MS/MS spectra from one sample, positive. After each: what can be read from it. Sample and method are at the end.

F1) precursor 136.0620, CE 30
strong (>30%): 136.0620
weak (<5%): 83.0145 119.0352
Ion formula C5H6N5+; adduct and structure open. A better scan would help confirm this. Confidence 0.98. RT 9.9 min.
Peaks: 136.0620 = C5H6N5+ (precursor); 119.0352 = C5H3N4+ (NH3 lost)

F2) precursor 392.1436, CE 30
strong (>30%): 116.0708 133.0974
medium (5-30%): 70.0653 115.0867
Candidate ion formulas, none certain: C22H22N3O2S+ 0.72. If right, neutral C22H21N3O2S, [M+H]+. Under C22H22N3O2S+: main product ions: 133.0974 C5H13N2O2+, 116.0708 C5H10NO2+, 115.0867 C5H11N2O+, 70.0653 C4H8N+. RT 9.6 min.

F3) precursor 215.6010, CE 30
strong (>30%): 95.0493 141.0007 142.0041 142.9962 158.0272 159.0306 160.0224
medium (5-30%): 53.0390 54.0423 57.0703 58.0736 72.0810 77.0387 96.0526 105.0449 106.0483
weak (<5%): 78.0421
No annotation. The spectrum may be mixed. RT 8.5 min.

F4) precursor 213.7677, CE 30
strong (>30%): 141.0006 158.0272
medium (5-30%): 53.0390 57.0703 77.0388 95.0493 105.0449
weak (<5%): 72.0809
Unassigned. The spectrum may be mixed. RT 4.9 min.

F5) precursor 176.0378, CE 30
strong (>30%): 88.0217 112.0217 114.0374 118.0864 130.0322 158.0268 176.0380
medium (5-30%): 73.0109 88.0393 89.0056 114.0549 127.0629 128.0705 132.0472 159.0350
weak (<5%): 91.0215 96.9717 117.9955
Best ion formula, uncertain: C6H10NO3S+. The call may need more than this one scan. Confidence 0.74. RT 7.0 min.
Candidates for C6H9NO3S [M+H]+, with the chance of each: 2-acetyl-1,3-thiazolidine-4-carboxylic acid, CC(=O)C1NC(C(=O)O)CS1 (0.21); other (0.79)
Peaks: 176.0380 = C6H10NO3S+ (precursor); 158.0268 = C6H8NO2S+ (H2O lost); 132.0472 = C5H10NOS+ (CO2 lost); 130.0322 = C5H8NOS+ (CH2O2 lost); 128.0705 = C6H10NO2+ (OS lost); 117.9955 = C3H4NO2S+ (C3H6O lost); 114.0549 = C5H8NO2+ (CH2OS lost); 114.0374 = C5H8NS+ (CH2O3 lost); 112.0217 = C5H6NS+ (CH2O2 + H2O lost); 91.0215 = C3H7OS+ (C3H3NO2 lost); 89.0056 = C3H5OS+ (C3H5NO2 lost); 88.0393 = C3H6NO2+ (C3H4OS lost); 88.0217 = C3H6NS+ (C3H4O3 lost); 73.0109 = C3H5S+

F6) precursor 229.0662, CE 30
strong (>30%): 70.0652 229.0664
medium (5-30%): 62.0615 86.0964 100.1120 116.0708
Fragments with one fitting formula: 116.0708 C5H10NO2+. RT 7.0 min.

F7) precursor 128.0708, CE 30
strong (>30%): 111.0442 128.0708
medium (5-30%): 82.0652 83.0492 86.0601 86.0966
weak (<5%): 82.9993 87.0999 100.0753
Ion formula C6H10NO2+; adduct and structure open. A better scan would help confirm this. Confidence 0.98. RT 2.1 min.
Peaks: 128.0708 = C6H10NO2+ (precursor); 111.0442 = C6H7O2+ (NH3 lost); 100.0753 = C5H10NO+ (CO lost); 86.0601 = C4H8NO+ (C2H2O lost); 83.0492 = C5H7O+ (CH3NO lost); 82.0652 = C5H8N+ (CH2O2 lost)

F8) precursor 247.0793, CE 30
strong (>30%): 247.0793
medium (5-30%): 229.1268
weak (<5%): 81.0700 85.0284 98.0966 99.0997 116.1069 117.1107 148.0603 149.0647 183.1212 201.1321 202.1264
Fragments with one fitting formula: 85.0284 C4H5O2+, 81.0700 C6H9+. RT 7.4 min.

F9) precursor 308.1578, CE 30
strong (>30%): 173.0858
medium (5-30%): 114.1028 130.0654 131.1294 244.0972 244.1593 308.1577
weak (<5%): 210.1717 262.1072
Fragments with one fitting formula: 131.1294 C5H15N4+, 114.1028 C5H12N3+. RT 6.3 min.

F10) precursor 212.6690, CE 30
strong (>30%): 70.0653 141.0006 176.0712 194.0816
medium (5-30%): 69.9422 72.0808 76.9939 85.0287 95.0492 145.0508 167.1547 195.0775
Unassigned. RT 5.0 min.

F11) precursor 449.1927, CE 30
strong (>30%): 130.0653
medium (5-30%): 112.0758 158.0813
Candidate ion formulas, none certain: C22H29N2O8+ 0.88. If right, neutral C22H28N2O8, [M+H]+. Under C22H29N2O8+: peaks explained: 158.0813 C7H12NO3+, 130.0653 C9H8N+, 112.0758 C6H10NO+. RT 5.1 min.

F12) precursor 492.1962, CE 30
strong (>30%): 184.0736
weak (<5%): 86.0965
Candidate ion formulas, none certain: C21H31N3NaO9+ 0.54. If right, neutral C21H31N3O9, [M+Na]+. Under C21H31N3NaO9+: assigned ions: 184.0736 C10H11NNaO+, 86.0965 C5H12N+. RT 9.1 min.

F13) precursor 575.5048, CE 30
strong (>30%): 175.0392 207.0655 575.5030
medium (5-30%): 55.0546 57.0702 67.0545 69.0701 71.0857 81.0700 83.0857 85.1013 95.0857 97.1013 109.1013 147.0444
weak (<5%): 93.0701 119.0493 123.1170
Best ion formula, uncertain: C37H67O4+. The call may need more than this one scan. The spectrum may be mixed. RT 1.4 min.

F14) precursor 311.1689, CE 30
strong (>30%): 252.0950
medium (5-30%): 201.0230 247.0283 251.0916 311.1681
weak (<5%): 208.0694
Ion formula C16H24NO5+; adduct and structure open. What was isolated is the M+1 isotope of that ion. RT 2.4 min.

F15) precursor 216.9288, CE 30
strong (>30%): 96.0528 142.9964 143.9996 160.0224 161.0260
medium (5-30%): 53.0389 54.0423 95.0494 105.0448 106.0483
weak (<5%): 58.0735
Not annotated. RT 6.3 min.

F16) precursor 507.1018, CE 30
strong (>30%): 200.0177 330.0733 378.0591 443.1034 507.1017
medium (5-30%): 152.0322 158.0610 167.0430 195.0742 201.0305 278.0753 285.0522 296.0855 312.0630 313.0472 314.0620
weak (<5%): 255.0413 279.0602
Best ion formula, uncertain: C16H28N4NaO7S3+. Likely class: Carboxylic acids and derivatives. Confidence 0.58. RT 8.8 min.
Candidates for C16H28N4O7S3 [M+Na]+, with the chance of each: Sulforaphane-glutathione, C[S+]([O-])CCCCN=C(S)SCC(NC(=O)CCC(N)C(=O)O)C(=O)NCC(=O)O (0.38); other (0.62)
Peaks: 507.1017 = C16H28N4NaO7S3+ (precursor); 443.1034 = C15H24N4NaO6S2+ (CH4OS lost); 378.0591 = C11H21N3NaO4S3+; 330.0733 = C10H17N3NaO6S+; 279.0602 = C11H16N2NaOS2+

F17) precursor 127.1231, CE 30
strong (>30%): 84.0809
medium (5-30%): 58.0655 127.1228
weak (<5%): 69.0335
Ion C7H15N2+, likely [M+H]+ of C7H14N2; structure open. Confidence 0.72. RT 5.5 min.
Peaks: 127.1228 = C7H15N2+ (precursor); 84.0809 = C5H10N+ (C2H5N lost); 58.0655 = C3H8N+ (C4H7N lost)

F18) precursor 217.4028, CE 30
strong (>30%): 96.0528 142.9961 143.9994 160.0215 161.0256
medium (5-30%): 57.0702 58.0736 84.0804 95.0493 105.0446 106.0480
Unassigned. RT 8.5 min.

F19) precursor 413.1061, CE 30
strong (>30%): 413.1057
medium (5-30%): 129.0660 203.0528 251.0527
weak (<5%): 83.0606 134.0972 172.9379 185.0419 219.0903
Best ion formula, uncertain: C16H22NaO11+. Confidence 0.74. RT 8.1 min.
Peaks: 413.1057 = C16H22NaO11+ (precursor); 251.0527 = C10H12NaO6+; 203.0528 = C6H12NaO6+; 185.0419 = C6H10NaO5+

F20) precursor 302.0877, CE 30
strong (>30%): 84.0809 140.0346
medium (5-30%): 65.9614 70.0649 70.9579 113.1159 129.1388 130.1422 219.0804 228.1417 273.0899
Ion C12H16NO8+, likely [M+H]+ of C12H15NO8; structure open. Confidence 0.74. RT 10.0 min.
Candidates for C12H15NO8 [M+H]+, with the chance of each: p-Nitrophenyl-alpha-galactopyranoside, O=[N+]([O-])c1ccc(OC2OC(CO)C(O)C(O)C2O)cc1 (0.22); other (0.78)
Peaks: 140.0346 = C6H6NO3+; 84.0809 = C5H10N+; 70.0649 = C4H8N+

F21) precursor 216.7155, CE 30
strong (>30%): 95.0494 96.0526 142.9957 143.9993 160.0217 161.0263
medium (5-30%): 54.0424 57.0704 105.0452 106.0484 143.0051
Not annotated. RT 6.3 min.

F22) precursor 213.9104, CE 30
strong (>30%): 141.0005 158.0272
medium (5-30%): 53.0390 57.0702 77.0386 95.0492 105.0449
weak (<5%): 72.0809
Unknown. RT 8.5 min.

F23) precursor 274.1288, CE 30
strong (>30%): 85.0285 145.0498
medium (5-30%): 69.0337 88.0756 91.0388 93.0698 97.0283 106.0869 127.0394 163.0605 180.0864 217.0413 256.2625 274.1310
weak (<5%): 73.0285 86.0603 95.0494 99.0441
Tentatively phenylglucoside, OCC1OC(Oc2ccccc2)C(O)C(O)C1O or a related isomer (C12H16O6, [M+NH4]+). Confidence 0.53. RT 2.3 min.
Candidates for C12H16O6 [M+NH4]+, with the chance of each: phenylglucoside, OCC1OC(Oc2ccccc2)C(O)C(O)C1O (0.53); 2-[(1R)-1,2-dihydroxyethyl]-5-phenoxyoxolane-3,4-diol, OCC(O)C1OC(Oc2ccccc2)C(O)C1O (0.04); other (0.43)
Peaks: 274.1310 = C12H20NO6+ (precursor); 180.0864 = C6H14NO5+ (C6H6O lost); 163.0605 = C6H11O5+; 145.0498 = C6H9O4+; 127.0394 = C6H7O3+; 97.0283 = C5H5O2+; 93.0698 = C7H9+; 91.0388 = C3H7O3+; 85.0285 = C4H5O2+; 69.0337 = C4H5O+

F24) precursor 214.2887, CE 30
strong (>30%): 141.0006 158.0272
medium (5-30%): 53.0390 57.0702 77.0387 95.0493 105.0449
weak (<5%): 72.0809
Unknown. The spectrum may be mixed. RT 5.6 min.

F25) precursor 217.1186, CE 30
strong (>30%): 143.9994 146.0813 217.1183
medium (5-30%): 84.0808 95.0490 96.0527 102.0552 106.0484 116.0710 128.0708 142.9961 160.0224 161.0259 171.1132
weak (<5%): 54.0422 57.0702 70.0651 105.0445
Ion C9H17N2O4+, likely [M+H]+ of C9H16N2O4; structure open. Likely class: Carboxylic acids and derivatives. Confidence 0.84. RT 9.4 min.
Candidates for C9H16N2O4 [M+H]+, with the chance of each: 1-(3-amino-3-carboxypropyl)pyrrolidine-2-carboxylic acid, NC(CCN1CCCC1C(=O)O)C(=O)O (0.18); other (0.82)
Peaks: 217.1183 = C9H17N2O4+ (precursor); 171.1132 = C8H15N2O2+ (CH2O2 lost); 146.0813 = C6H12NO3+ (C3H5NO lost); 128.0708 = C6H10NO2+ (C3H7NO2 lost); 116.0710 = C5H10NO2+; 105.0445 = C6H5N2+; 102.0552 = C4H8NO2+; 95.0490 = C6H7O+; 84.0808 = C5H10N+; 70.0651 = C4H8N+; 57.0702 = C4H9+

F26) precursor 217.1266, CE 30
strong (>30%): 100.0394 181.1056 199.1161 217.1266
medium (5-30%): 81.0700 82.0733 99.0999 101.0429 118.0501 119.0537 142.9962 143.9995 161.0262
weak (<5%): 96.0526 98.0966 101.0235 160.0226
Mass differences fit H2O to 199.1161, 2 H2O to 181.1056. Fragments with one fitting formula: 81.0700 C6H9+. RT 3.0 min.

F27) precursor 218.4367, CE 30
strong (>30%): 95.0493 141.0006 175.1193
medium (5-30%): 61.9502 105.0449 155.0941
No annotation. RT 8.5 min.

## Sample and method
Source: Arabidopsis thaliana
MS platform: Thermo Q Exactive HF hybrid Orbitrap
Material: plant tissue
Method: HILIC amide, positive mode
Study: Arabidopsis Nit1 knockout metabolomics
Accession: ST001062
